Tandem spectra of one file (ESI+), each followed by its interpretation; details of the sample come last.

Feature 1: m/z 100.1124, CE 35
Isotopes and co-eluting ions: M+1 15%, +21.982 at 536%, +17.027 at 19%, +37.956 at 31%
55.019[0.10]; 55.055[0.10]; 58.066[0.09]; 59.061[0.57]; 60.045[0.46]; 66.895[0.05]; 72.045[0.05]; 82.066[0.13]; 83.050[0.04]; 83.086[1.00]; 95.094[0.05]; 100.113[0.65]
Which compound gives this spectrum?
Composition C6H14N+; not identified further. Observed at 956 s.

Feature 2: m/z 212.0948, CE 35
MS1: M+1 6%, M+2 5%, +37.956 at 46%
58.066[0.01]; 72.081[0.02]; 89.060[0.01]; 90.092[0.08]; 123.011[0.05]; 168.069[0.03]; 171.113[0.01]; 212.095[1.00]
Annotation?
Composition C7H18NO4S+; not identified further. Estimated probability 1.00. Observed at 970 s.
Assigned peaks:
- 58.066 C3H8N+ (loss of C4H10O4S)
- 72.081 C4H10N+ (loss of C3H8O4S)
- 89.060 C4H9O2+ (loss of C3H9NO2S)
- 90.092 C4H12NO+ (loss of C3H6O3S)
- 123.011 C3H7O3S+ (loss of C4H11NO)
- 168.069 C5H14NO3S+ (loss of C2H4O)
- 212.095 precursor
Structure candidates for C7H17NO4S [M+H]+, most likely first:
- C[N+](C)(CCO)CCCS(=O)(=O)[O-] (0.30)
- none of these (0.70)

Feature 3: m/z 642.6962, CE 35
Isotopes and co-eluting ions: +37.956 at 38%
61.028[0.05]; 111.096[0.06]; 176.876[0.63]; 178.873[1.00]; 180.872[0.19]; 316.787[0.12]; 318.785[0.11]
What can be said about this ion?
Reads as inorganic or metal-containing ion. Estimated probability 0.80. Observed at 973 s.

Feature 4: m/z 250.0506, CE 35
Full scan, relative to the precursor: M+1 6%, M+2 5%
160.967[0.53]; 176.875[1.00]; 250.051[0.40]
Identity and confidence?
Composition C7H17KNO4S+; not identified further. Another ion of the same compound would help confirm this. Some main peaks are unassigned, so the spectrum may be mixed. Observed at 974 s.

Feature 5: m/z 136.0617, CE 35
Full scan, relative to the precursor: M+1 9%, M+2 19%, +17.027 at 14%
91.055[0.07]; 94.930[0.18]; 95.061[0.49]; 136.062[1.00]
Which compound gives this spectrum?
Tentative composition C5H6N5+. This spectrum alone may not be enough to confirm it. Observed at 975 s.

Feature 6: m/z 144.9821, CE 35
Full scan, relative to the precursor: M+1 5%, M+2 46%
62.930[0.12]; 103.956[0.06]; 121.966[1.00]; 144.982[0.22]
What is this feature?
Reads as inorganic or metal-containing ion. Estimated probability 0.80. Observed at 977 s.

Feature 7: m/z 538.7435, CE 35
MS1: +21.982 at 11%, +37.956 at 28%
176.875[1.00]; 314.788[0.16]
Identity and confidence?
Reads as inorganic or metal-containing ion. Estimated probability 0.65. Observed at 979 s.

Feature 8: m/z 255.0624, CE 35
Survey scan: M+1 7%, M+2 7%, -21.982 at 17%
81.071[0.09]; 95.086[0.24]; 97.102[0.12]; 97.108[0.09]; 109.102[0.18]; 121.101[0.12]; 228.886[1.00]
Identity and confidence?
Composition C10H16KO5+; not identified further. Another ion of the same compound would help confirm this. Some main peaks are unassigned, so the spectrum may be mixed. Observed at 981 s.

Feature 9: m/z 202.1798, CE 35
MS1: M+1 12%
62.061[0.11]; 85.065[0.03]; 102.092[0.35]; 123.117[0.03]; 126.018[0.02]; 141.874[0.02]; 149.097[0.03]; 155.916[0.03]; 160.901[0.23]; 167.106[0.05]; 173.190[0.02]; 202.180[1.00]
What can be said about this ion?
[M+H]+ of C11H23NO2; best candidate, uncertain: 4-Hydroxy-1-(2-hydroxyethyl)-2,2,6,6-tetramethylpiperidine, CC1(C)CC(O)CC(C)(C)N1CCO. A better scan would help confirm this. Estimated probability 0.53. Observed at 981 s.
Assigned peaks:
- 62.061 C2H8NO+ (loss of C9H16O)
- 85.065 C5H9O+ (loss of C6H15NO)
- 102.092 C5H12NO+ (loss of C6H12O)
- 123.117 C9H15+ (loss of C2H9NO2)
- 202.180 precursor
Structure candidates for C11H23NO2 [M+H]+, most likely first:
- 4-Hydroxy-1-(2-hydroxyethyl)-2,2,6,6-tetramethylpiperidine, CC1(C)CC(O)CC(C)(C)N1CCO (0.53)
- none of these (0.47)

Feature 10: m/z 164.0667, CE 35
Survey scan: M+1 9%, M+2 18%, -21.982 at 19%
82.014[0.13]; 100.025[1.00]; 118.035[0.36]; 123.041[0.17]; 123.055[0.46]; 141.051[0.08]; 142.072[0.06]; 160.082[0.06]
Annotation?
Reads as magnesium adduct ion (MgC6H10N3O+). Estimated probability 0.56. Observed at 985 s.

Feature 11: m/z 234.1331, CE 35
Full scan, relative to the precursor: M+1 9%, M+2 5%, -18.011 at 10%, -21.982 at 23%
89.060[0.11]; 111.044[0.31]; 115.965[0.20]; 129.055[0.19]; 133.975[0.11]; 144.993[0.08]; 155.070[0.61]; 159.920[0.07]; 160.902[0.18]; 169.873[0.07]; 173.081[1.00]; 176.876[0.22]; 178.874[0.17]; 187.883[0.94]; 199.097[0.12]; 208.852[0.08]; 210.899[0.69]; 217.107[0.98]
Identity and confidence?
[M+NH4]+ of C10H16O5; best candidate, uncertain: Lactone G (AA-DEG), O=C1CCCCC(=O)OCCOCCO1. Estimated probability 0.52. Observed at 990 s.
Assigned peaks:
- 89.060 C4H9O2+ (loss of C6H11NO3)
- 111.044 C6H7O2+ (loss of C4H13NO3)
- 129.055 C6H9O3+ (loss of C4H11NO2)
- 155.070 C8H11O3+ (loss of C2H9NO2)
- 173.081 C8H13O4+ (loss of C2H7NO)
- 199.097 C10H15O4+ (loss of H2O + NH3)
- 217.107 C10H17O5+ (loss of NH3)
Structure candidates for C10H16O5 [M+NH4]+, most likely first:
- Lactone G (AA-DEG), O=C1CCCCC(=O)OCCOCCO1 (0.52)
- 9,10-dimethyl-1,4,7-trioxacycloundecane-8,11-dione, CC1C(=O)OCCOCCOC(=O)C1C (0.03)
- none of these (0.45)

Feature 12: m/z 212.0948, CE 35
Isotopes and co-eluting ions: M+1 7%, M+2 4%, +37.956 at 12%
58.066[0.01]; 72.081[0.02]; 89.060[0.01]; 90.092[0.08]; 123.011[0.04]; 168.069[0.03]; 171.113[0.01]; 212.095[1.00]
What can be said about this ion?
Composition C7H18NO4S+; not identified further. Estimated probability 1.00. Observed at 992 s.
Assigned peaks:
- 58.066 C3H8N+ (loss of C4H10O4S)
- 72.081 C4H10N+ (loss of C3H8O4S)
- 89.060 C4H9O2+ (loss of C3H9NO2S)
- 90.092 C4H12NO+ (loss of C3H6O3S)
- 123.011 C3H7O3S+ (loss of C4H11NO)
- 168.069 C5H14NO3S+ (loss of C2H4O)
- 212.095 precursor
Structure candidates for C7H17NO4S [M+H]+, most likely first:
- C[N+](C)(CCO)CCCS(=O)(=O)[O-] (0.30)
- none of these (0.70)

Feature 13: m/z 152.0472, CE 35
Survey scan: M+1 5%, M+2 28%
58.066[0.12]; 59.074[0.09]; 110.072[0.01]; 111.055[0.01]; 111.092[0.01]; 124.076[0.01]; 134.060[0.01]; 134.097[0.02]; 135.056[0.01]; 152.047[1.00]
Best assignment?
Likely formula C6H11NO ([M+K]+, ion C6H11KNO+). Another ion of the same compound would help confirm this. Estimated probability 0.79. Observed at 992 s.
Assigned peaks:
- 58.066 C3H8N+ (loss of C3H3KO)
- 152.047 precursor

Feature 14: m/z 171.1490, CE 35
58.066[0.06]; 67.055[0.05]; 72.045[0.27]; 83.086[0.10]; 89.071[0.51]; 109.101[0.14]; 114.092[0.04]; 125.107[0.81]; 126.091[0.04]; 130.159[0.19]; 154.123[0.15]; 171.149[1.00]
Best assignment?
Likely formula C9H18N2O ([M+H]+, ion C9H19N2O+). Estimated probability 0.86. The spectrum may be mixed. Observed at 994 s.
Assigned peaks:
- 58.066 C3H8N+ (loss of C6H11NO)
- 67.055 C5H7+ (loss of C4H12N2O)
- 72.045 C3H6NO+ (loss of C6H13N)
- 83.086 C6H11+ (loss of C3H8N2O)
- 89.071 C3H9N2O+ (loss of C6H10)
- 109.101 C8H13+ (loss of CH6N2O)
- 114.092 C6H12NO+ (loss of C3H7N)
- 125.107 C7H13N2+ (loss of C2H6O)
- 126.091 C7H12NO+ (loss of C2H7N)
- 154.123 C9H16NO+ (loss of NH3)
- 171.149 precursor

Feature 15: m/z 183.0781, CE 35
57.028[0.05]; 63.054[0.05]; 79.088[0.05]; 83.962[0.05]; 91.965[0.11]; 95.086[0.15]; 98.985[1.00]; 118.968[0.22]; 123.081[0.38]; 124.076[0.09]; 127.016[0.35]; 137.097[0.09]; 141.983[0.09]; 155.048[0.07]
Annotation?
[M+H]+ of C6H15O4P; best candidate, uncertain: Triethyl phosphate, CCOP(=O)(OCC)OCC. A better scan would help confirm this. Estimated probability 0.70. The spectrum may be mixed. Observed at 994 s.
Assigned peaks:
- 98.985 H4O4P+ (loss of C6H12)
- 127.016 C2H8O4P+ (loss of C4H8)
- 155.048 C4H12O4P+ (loss of C2H4)
Structure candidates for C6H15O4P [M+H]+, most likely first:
- Triethyl phosphate, CCOP(=O)(OCC)OCC (0.70)
- none of these (0.30)

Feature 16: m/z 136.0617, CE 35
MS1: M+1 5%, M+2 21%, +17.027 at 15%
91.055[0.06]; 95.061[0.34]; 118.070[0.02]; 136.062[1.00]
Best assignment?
Tentative composition C5H6N5+. This spectrum alone may not be enough to confirm it. Observed at 998 s.

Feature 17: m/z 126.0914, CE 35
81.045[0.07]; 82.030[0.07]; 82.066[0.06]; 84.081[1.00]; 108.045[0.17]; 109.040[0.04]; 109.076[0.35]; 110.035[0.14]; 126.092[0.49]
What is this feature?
Tentative composition C7H12NO+. Estimated probability 0.85. The spectrum may be mixed. Observed at 998 s.
Assigned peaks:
- 82.030 C4H4NO+ (loss of C3H8)
- 82.066 C5H8N+ (loss of C2H4O)
- 84.081 C5H10N+ (loss of C2H2O)
- 126.092 precursor

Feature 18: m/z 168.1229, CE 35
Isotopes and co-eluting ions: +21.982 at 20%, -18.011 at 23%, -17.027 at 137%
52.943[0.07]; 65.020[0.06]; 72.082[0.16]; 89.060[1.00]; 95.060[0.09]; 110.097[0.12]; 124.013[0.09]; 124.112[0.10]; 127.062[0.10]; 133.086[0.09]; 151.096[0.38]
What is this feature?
[M+NH4]+ of C6H14O4; a weak lead is Triethylene glycol, OCCOCCOCCO or something close to it. Likely class: Organooxygen compounds. Estimated probability 0.52. Observed at 998 s.
Assigned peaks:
- 89.060 C4H9O2+ (loss of C2H9NO2)
- 133.086 C6H13O3+ (loss of H2O + NH3)
- 151.096 C6H15O4+ (loss of NH3)
Structure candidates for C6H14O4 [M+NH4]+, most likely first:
- Triethylene glycol, OCCOCCOCCO (0.46)
- none of these (0.54)

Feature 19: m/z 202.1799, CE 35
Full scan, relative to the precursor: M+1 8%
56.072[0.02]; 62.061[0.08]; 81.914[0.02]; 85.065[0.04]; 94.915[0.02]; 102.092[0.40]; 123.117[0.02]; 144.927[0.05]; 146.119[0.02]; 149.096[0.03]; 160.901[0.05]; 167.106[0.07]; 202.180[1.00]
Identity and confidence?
Likely 4-Hydroxy-1-(2-hydroxyethyl)-2,2,6,6-tetramethylpiperidine, CC1(C)CC(O)CC(C)(C)N1CCO or a close isomer (C11H23NO2, [M+H]+). Estimated probability 0.79. Observed at 1004 s.
Assigned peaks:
- 62.061 C2H8NO+ (loss of C9H16O)
- 85.065 C5H9O+ (loss of C6H15NO)
- 102.092 C5H12NO+ (loss of C6H12O)
- 123.117 C9H15+ (loss of C2H9NO2)
- 146.119 C7H16NO2+ (loss of C4H8)
- 202.180 precursor
Structure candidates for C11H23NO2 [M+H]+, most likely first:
- 4-Hydroxy-1-(2-hydroxyethyl)-2,2,6,6-tetramethylpiperidine, CC1(C)CC(O)CC(C)(C)N1CCO (0.27)
- none of these (0.73)

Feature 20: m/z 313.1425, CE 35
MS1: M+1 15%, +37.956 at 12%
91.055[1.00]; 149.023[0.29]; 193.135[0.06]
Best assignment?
Likely Benzyl butyl phthalate, CCCCOC(=O)c1ccccc1C(=O)OCc1ccccc1 or a close isomer (C19H20O4, [M+H]+). Estimated probability 0.86. Observed at 1005 s.
Assigned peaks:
- 91.055 C7H7+
- 149.023 C8H5O3+ (loss of C11H16O)
Structure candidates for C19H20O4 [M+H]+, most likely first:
- Benzyl butyl phthalate, CCCCOC(=O)c1ccccc1C(=O)OCc1ccccc1 (0.86)
- none of these (0.14)

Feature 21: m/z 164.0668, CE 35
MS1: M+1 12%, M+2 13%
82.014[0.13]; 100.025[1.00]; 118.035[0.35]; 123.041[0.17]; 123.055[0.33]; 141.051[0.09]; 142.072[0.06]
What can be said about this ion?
Reads as magnesium adduct ion (MgC6H10N3O+). Estimated probability 0.56. Observed at 1007 s.

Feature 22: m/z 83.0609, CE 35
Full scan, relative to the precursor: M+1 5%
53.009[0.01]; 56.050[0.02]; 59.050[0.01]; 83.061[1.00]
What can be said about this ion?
Tentative composition C4H7N2+. Observed at 1009 s.

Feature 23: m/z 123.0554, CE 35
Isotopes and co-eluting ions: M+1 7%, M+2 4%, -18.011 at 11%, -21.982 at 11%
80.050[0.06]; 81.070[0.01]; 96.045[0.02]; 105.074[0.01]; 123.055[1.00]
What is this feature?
[M+H]+ of C6H6N2O; a weak lead is Nicotinamide, NC(=O)c1cccnc1 or something close to it. Likely class: Pyridines and derivatives. Estimated probability 0.62. Observed at 1009 s.
Assigned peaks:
- 80.050 C5H6N+ (loss of HNCO)
- 96.045 C5H6NO+ (loss of HCN)
- 123.055 precursor
Structure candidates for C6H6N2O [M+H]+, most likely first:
- Nicotinamide, NC(=O)c1cccnc1 (0.45)
- Isonicotinamide, NC(=O)c1ccncc1 (0.05)
- none of these (0.50)

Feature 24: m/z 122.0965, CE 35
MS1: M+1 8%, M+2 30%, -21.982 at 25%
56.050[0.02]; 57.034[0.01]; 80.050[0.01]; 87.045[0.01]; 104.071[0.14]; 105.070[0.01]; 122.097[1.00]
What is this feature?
Composition C8H12N+; not identified further. Observed at 1011 s.

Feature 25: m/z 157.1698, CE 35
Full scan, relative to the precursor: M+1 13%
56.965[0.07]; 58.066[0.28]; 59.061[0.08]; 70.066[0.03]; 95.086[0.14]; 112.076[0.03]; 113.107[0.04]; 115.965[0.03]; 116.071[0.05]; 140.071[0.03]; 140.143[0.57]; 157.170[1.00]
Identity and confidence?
Likely formula C9H20N2 ([M+H]+, ion C9H21N2+). Estimated probability 0.87. Observed at 1011 s.
Assigned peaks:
- 58.066 C3H8N+ (loss of C6H13N)
- 59.061 C2H7N2+ (loss of C7H14)
- 70.066 C4H8N+ (loss of C5H13N)
- 113.107 C6H13N2+ (loss of C3H8)
- 140.143 C9H18N+ (loss of NH3)
- 157.170 precursor

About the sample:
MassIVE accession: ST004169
